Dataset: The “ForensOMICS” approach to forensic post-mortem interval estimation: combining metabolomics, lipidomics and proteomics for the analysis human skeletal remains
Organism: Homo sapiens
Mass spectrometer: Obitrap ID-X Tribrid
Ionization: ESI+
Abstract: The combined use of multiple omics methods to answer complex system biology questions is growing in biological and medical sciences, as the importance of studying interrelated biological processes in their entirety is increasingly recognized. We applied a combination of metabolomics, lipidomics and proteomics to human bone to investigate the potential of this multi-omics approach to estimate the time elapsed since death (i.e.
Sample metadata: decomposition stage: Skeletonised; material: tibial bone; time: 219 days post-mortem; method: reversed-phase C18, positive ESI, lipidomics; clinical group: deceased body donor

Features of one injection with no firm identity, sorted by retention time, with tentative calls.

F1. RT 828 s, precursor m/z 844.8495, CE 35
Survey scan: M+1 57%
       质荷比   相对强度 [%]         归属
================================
    89.060         17
    93.070          7    C7H9+
    95.086         49   C7H11+
    97.101         27   C7H13+
   107.086          7   C8H11+
   109.101         33   C8H13+
   111.117         19   C8H15+
   121.101         17   C9H13+
   123.117         20   C9H15+
   133.086         11
   135.117         13  C10H15+
   137.133          7  C10H17+
   149.133         12  C11H17+
   177.112          8
   331.338          7
   375.364          6 C26H47O+
   417.410          6 C29H53O+
   763.806         26 C55H103+ loss of CH7NO3
   773.791         24 C56H101+ loss of H9NO3
   791.801         57 C56H103O+ loss of 2 H2O + NH3
   809.813        100 C56H105O2+ loss of H2O + NH3
   827.798          6
Result: Ion C56H110NO3+, likely [M+NH4]+ of C56H106O3; structure open. Estimated probability 0.72.
Structure candidates for C56H106O3 [M+NH4]+, most likely first: C=C1C(=O)OC(C)(CCCCCCCCCCCCCCCCCCCCCCCCCCCCCCCCCCCCCCC=CCCCCCCCCCC)C1O (in silico): 15%; other: 85%

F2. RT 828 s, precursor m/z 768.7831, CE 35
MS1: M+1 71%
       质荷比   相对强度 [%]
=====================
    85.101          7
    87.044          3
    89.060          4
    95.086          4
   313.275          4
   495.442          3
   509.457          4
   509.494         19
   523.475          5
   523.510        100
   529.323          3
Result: Ion formula probably C49H102NO4+. Much of the strong signal is not assigned to this ion.

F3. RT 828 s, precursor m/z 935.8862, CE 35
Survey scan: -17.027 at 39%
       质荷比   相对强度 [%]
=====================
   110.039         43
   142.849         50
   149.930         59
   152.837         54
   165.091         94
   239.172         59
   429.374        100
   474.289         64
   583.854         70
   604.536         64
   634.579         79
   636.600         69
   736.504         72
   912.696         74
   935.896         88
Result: Ion formula probably C59H116NO6+. The selected precursor is its M+1 isotope peak.
